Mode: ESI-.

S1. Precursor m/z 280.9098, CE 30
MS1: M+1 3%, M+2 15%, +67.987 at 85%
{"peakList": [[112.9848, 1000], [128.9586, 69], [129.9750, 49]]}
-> Likely inorganic or metal-containing ion. Confidence 0.80. RT = 2552 s

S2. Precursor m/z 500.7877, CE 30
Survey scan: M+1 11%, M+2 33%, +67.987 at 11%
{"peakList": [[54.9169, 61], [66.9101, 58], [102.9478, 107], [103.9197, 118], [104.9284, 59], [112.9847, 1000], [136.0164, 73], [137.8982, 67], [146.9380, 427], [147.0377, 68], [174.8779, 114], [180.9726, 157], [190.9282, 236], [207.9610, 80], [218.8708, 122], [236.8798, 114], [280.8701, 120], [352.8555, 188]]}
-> Likely inorganic or metal-containing ion. Confidence 0.80. RT = 2565 s

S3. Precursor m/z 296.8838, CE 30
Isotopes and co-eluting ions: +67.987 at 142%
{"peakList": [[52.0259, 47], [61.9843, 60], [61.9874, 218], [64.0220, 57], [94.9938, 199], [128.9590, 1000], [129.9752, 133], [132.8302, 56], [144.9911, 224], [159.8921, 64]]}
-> Likely inorganic or metal-containing ion. Confidence 0.80. RT = 2571 s

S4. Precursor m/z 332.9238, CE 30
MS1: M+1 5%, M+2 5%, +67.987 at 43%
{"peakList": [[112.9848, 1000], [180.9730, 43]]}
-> Likely inorganic or metal-containing ion. Confidence 0.80. RT = 2565 s

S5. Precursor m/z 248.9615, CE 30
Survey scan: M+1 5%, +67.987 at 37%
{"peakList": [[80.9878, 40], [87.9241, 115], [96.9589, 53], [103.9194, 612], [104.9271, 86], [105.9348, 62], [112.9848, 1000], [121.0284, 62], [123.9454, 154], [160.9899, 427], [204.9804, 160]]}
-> Likely inorganic or metal-containing ion. Confidence 0.80. RT = 2577 s

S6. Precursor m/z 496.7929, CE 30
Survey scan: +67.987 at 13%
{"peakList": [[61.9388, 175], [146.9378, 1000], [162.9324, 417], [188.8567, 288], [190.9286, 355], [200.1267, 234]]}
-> Likely inorganic or metal-containing ion. Confidence 0.80. RT = 2572 s

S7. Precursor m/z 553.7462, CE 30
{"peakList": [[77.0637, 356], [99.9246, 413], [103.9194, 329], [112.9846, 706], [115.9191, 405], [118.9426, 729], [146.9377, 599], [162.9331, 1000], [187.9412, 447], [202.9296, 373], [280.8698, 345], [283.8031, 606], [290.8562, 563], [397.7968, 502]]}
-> Likely inorganic or metal-containing ion. Confidence 0.65. The spectrum may be mixed. RT = 2595 s

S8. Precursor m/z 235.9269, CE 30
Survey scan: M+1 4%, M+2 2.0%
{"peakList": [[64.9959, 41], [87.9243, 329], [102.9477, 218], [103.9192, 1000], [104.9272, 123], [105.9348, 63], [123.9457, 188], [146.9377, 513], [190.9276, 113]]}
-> Likely inorganic or metal-containing ion. Confidence 0.80. RT = 2579 s

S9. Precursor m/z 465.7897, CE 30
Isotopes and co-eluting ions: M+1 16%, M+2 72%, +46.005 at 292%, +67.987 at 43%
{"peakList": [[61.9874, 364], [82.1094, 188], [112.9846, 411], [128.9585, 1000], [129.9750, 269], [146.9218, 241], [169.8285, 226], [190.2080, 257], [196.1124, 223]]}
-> Likely inorganic or metal-containing ion. Confidence 0.65. RT = 2595 s

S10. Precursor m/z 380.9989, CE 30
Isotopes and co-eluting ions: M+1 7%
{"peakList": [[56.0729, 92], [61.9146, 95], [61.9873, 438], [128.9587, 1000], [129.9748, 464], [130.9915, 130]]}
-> Likely inorganic or metal-containing ion. Confidence 0.80. RT = 2561 s

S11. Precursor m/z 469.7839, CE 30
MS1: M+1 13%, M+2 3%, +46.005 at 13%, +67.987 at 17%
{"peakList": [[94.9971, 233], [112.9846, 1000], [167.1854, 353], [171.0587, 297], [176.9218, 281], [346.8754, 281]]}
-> Likely inorganic or metal-containing ion. This scan alone may not settle the call. Confidence 0.78. RT = 2566 s

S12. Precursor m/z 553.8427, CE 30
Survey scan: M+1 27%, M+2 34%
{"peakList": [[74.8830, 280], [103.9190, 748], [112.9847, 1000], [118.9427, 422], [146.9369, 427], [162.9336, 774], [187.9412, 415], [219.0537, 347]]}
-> Likely inorganic or metal-containing ion. Confidence 0.65. RT = 2571 s

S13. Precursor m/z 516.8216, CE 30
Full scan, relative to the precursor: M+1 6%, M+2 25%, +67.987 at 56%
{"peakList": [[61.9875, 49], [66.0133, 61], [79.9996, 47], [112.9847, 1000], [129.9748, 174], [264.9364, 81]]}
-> Likely inorganic or metal-containing ion. This scan alone may not settle the call. Confidence 0.78. RT = 2565 s

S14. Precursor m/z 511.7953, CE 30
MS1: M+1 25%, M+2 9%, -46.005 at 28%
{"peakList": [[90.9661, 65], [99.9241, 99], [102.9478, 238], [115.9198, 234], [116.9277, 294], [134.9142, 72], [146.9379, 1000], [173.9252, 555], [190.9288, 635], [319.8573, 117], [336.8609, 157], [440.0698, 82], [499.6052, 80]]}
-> Likely inorganic or metal-containing ion. Confidence 0.80. RT = 2571 s

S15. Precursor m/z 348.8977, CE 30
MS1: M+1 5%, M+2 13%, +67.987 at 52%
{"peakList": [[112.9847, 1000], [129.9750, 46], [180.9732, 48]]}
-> Likely inorganic or metal-containing ion. Confidence 0.80. RT = 2579 s

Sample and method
Source given for the study: Reticulitermes speratus
Instrument: Q Exactive
This injection: organism: Reticulitermes speratus; isolate: KF_MT548; tissue: King food
